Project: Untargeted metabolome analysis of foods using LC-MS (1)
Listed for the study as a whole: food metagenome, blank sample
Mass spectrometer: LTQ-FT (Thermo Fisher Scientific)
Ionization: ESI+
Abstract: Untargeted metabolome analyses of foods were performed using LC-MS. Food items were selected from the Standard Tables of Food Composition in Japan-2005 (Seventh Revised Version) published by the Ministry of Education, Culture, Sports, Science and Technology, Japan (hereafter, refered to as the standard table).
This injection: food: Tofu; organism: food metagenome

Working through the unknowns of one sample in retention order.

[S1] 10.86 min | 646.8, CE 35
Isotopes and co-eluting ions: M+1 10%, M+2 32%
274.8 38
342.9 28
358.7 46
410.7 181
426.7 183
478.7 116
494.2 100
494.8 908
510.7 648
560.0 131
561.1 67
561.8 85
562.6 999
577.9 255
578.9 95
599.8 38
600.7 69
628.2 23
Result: Reads as inorganic or metal-containing ion.

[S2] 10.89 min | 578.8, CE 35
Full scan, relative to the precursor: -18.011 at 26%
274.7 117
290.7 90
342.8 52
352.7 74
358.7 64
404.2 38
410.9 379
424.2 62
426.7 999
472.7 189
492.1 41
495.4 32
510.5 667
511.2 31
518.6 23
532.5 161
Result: Reads as inorganic or metal-containing ion.

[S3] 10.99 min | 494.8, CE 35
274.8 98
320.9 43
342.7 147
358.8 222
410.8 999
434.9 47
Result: Reads as inorganic or metal-containing ion.

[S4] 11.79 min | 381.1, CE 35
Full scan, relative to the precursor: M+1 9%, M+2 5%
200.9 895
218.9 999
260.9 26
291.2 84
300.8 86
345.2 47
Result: Reads as inorganic or metal-containing ion.

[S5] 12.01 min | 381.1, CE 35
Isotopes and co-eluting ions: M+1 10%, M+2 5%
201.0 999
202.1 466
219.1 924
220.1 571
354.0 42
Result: Reads as inorganic or metal-containing ion. A better scan would help confirm this.

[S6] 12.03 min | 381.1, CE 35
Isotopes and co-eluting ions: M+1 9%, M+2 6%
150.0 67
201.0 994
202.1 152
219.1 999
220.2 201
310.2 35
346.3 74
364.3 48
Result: Reads as inorganic or metal-containing ion. A better scan would help confirm this.

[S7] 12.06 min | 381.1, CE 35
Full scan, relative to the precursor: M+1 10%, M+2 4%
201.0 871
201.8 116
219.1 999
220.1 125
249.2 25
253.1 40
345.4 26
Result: Reads as inorganic or metal-containing ion. A better scan would help confirm this.

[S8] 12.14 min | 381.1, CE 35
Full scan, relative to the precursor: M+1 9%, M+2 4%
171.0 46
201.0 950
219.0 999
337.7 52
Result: Reads as inorganic or metal-containing ion. A better scan would help confirm this.

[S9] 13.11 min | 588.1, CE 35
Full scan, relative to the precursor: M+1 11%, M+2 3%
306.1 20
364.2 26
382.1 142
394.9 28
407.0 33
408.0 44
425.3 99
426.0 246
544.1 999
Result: Ion formula probably C15H25N3NaO16P2+.

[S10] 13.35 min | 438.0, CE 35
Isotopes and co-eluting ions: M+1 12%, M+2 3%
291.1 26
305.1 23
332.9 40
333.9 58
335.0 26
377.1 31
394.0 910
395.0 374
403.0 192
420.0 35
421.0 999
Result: Reads as inorganic or metal-containing ion.

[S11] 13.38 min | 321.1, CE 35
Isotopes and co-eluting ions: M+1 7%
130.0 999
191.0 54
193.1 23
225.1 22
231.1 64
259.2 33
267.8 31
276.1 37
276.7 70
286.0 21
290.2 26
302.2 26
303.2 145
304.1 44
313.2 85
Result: Reads as multiply charged ion. Another ion of the same compound would help confirm this.

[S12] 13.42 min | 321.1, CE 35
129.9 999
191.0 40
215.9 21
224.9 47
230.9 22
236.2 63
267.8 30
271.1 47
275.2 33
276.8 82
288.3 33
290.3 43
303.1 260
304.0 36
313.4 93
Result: Reads as multiply charged ion. Another ion of the same compound would help confirm this.

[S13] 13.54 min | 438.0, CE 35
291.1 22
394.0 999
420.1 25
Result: Reads as inorganic or metal-containing ion.

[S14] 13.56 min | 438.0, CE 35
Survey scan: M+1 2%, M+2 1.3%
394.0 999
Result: Reads as inorganic or metal-containing ion.

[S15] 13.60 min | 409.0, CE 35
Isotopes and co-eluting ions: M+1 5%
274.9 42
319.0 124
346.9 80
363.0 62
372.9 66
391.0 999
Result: Reads as inorganic or metal-containing ion. A better scan would help confirm this.

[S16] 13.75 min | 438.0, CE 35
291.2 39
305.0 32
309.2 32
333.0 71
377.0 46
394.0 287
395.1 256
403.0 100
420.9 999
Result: Reads as inorganic or metal-containing ion. A better scan would help confirm this.
